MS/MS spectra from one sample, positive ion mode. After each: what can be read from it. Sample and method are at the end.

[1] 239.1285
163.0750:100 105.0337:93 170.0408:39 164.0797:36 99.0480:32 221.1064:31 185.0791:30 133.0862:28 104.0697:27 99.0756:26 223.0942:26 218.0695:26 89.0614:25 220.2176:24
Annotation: Tentative composition C13H19O4+. Much of the strong signal is not assigned to this ion. Retention time: 0.9 min.

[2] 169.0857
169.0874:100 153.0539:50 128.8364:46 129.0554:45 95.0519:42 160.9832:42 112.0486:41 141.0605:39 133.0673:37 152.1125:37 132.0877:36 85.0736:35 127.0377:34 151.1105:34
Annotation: Tentative composition C9H13O3+. Retention time: 1.2 min.

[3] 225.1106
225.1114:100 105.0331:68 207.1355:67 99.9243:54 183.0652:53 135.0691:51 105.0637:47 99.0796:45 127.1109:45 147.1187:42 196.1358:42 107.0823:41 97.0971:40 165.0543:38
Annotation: Tentative composition C10H18NaO4+. A better scan would help confirm this. Much of the strong signal is not assigned to this ion. Retention time: 1.1 min.

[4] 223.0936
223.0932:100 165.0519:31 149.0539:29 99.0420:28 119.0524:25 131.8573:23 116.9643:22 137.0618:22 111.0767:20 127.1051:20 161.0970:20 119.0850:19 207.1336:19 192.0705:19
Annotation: Tentative composition C10H16NaO4+. This ion alone may not settle the call. Much of the strong signal is not assigned to this ion. Retention time: 1.2 min.

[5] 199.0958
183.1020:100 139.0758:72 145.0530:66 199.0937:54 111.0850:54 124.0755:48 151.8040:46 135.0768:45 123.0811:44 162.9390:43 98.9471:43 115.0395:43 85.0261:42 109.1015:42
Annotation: Fragments with one fitting formula: 123.0811 C8H11O+, 115.0395 C5H7O3+, 109.1015 C8H13+. Retention time: 0.9 min.

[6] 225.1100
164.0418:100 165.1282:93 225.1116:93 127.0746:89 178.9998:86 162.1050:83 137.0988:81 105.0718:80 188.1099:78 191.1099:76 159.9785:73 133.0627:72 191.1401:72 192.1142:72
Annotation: Not annotated. Retention time: 1.2 min.

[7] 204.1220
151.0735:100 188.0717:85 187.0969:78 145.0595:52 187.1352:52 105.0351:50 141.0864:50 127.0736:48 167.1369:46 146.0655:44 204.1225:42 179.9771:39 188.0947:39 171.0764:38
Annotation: Ion formula C9H18NO4+; adduct and structure open. A better scan would help confirm this. Much of the strong signal is not assigned to this ion. Retention time: 1.2 min.

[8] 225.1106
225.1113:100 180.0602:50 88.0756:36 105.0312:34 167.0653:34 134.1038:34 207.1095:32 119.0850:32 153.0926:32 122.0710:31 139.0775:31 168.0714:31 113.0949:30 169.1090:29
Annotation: Tentative composition C10H18NaO4+. A better scan would help confirm this. Much of the strong signal is not assigned to this ion. Retention time: 1.0 min.

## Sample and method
Species: Homo sapiens
Acquired on: maXis
Preparation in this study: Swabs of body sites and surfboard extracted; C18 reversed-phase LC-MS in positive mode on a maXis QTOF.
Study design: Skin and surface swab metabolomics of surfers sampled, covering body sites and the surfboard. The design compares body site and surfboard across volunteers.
Sample metadata: material: skin swab: Mouth; method: C18 reversed phase, positive mode, maXis
Study: Surferbiome Ireland
Repository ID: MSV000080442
